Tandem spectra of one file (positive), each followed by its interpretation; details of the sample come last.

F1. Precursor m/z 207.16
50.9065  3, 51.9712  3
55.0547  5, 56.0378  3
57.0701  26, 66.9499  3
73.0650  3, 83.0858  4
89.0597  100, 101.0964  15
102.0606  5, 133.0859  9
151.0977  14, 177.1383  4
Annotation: By mass alone: 151.0977 C7H11N4+, 133.0859 C6H13O3+, 101.0964 C6H13O+, 89.0597 C4H9O2+, 57.0701 C4H9+. Commonly read as 89.0597 (polyethylene glycol unit), though other structures fit. tR 16.4 min.

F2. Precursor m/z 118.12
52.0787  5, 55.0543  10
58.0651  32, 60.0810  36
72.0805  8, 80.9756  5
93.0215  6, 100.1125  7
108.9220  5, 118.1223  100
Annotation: By mass alone: 72.0805 C4H10N+, 60.0810 C3H10N+, 58.0651 C3H8N+. tR 16.6 min.

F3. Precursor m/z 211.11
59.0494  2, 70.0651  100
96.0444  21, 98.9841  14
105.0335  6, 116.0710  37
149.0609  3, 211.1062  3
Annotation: By mass alone: 116.0710 C5H10NO2+. tR 12.1 min.

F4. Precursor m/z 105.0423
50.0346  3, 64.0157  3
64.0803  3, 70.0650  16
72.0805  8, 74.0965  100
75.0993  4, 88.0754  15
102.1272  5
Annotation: Unknown. tR 14.0 min.

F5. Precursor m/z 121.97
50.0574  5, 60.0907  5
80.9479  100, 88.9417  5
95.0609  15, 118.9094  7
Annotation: Reads as inorganic or metal-containing ion. tR 12.4 min.

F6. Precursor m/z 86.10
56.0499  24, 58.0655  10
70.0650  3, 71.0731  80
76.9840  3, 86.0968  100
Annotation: Not annotated. tR 16.3 min.

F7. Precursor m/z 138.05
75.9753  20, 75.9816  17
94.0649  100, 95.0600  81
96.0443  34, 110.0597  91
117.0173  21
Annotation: Not annotated. tR 12.5 min.

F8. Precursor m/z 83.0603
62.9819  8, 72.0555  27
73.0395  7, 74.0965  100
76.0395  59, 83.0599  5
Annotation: Unknown. tR 13.0 min.

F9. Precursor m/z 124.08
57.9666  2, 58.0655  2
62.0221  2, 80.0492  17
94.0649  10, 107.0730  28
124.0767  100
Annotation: Unknown. tR 18.7 min.

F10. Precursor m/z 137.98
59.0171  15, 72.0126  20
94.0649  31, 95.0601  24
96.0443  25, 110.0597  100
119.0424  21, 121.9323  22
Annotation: No annotation. tR 14.3 min.

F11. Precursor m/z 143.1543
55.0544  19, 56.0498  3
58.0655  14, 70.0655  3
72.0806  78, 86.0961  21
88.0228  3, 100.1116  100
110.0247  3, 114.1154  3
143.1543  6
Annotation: The ion at 72.0806 would be the monomer if this is a proton-bound dimer. By mass alone: 86.0961 C5H12N+, 72.0806 C4H10N+, 58.0655 C3H8N+, 55.0544 C4H7+. Commonly read as 86.0961 (leucine or isoleucine immonium), though other structures fit. tR 12.5 min.

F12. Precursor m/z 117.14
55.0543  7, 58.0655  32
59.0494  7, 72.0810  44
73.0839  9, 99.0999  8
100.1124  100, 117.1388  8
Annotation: By mass alone: 100.1124 C6H14N+, 72.0810 C4H10N+, 58.0655 C3H8N+. tR 20.3 min.

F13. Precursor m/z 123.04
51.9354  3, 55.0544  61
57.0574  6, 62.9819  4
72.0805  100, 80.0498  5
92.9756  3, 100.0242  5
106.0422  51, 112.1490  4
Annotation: By mass alone: 55.0544 C4H7+. tR 12.6 min.

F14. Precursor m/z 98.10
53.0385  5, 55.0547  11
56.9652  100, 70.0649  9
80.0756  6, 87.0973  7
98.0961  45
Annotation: No annotation. tR 21.1 min.

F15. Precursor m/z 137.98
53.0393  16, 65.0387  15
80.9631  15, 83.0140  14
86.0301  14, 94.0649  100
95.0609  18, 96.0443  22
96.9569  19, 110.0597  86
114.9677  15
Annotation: Not annotated. tR 13.0 min.

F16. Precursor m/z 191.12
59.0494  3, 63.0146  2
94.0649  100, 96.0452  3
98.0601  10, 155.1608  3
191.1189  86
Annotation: Not annotated. tR 14.2 min.

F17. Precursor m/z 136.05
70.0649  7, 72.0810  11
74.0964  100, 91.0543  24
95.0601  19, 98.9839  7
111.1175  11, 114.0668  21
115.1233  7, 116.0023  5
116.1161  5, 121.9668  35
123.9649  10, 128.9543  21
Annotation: By mass alone: 91.0543 C7H7+, 70.0649 C4H8N+. Commonly read as 91.0543 (benzyl or tropylium), though other structures fit. tR 13.6 min.

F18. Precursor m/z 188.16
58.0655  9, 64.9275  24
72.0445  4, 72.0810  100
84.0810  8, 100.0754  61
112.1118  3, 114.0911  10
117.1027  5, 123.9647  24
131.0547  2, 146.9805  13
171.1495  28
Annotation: Unassigned. tR 13.7 min.

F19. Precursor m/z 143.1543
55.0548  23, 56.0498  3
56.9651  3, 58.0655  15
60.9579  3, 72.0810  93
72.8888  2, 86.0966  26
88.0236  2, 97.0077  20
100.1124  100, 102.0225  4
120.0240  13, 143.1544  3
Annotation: The ion at 72.0810 would be the monomer if this is a proton-bound dimer. By mass alone: 100.1124 C6H14N+, 86.0966 C5H12N+, 72.0810 C4H10N+, 58.0655 C3H8N+. Commonly read as 86.0966 (leucine or isoleucine immonium), though other structures fit. tR 21.7 min.

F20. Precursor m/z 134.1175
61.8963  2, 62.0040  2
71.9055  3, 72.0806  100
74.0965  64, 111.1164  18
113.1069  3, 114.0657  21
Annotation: By mass alone: 74.0965 C4H12N+, 72.0806 C4H10N+. tR 21.3 min.

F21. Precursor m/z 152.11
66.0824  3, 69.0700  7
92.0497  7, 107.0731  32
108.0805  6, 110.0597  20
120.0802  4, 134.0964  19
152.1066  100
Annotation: Unassigned. tR 16.1 min.

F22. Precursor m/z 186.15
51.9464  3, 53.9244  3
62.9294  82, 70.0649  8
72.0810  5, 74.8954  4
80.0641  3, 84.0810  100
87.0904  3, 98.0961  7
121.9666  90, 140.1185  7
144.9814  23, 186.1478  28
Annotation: By mass alone: 98.0961 C6H12N+, 84.0810 C5H10N+, 72.0810 C4H10N+, 70.0649 C4H8N+. Commonly read as 84.0810 (lysine or pipecolate immonium), though other structures fit. tR 13.5 min.

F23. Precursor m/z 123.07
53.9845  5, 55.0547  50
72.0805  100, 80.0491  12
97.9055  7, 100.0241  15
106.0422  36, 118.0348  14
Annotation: By mass alone: 72.0805 C4H10N+, 55.0547 C4H7+. tR 13.0 min.

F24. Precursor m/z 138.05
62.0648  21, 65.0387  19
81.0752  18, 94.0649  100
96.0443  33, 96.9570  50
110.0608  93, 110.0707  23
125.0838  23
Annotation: By mass alone: 65.0387 C5H5+. tR 13.2 min.

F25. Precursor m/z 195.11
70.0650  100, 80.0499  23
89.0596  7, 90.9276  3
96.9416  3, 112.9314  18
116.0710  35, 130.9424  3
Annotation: By mass alone: 116.0710 C5H10NO2+, 89.0596 C4H9O2+, 70.0650 C4H8N+. Commonly read as 70.0650 (proline immonium), though other structures fit. tR 15.7 min.

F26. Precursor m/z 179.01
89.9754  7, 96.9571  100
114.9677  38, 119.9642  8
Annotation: Reads as inorganic or metal-containing ion. tR 18.3 min.

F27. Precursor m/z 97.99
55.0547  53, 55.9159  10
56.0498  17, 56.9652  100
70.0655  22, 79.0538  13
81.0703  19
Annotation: No annotation. tR 17.3 min.

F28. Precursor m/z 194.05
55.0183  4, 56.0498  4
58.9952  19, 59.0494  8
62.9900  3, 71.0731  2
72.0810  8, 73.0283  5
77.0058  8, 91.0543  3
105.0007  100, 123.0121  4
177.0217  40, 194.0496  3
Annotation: By mass alone: 72.0810 C4H10N+, 59.0494 C3H7O+. tR 12.1 min.

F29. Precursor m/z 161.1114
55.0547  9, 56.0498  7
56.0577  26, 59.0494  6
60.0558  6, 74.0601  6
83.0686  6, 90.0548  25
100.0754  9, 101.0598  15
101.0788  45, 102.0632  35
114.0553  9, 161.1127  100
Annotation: The ion is C6H14N3O2+. The selected precursor is its M+1 isotope peak. tR 12.3 min.

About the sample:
Organism or sample type: Homo sapiens
Mass spectrometer: Q Exactive
Study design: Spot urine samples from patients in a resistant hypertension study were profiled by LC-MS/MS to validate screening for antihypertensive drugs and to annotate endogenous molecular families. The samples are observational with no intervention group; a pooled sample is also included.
Method: pHILIC, Q Exactive, positive mode MS/MS
Smoking: Smoker
Clinical group: resistant hypertension patients
Material: urine
Extract: chloroform/methanol/water (1:3:1)
Data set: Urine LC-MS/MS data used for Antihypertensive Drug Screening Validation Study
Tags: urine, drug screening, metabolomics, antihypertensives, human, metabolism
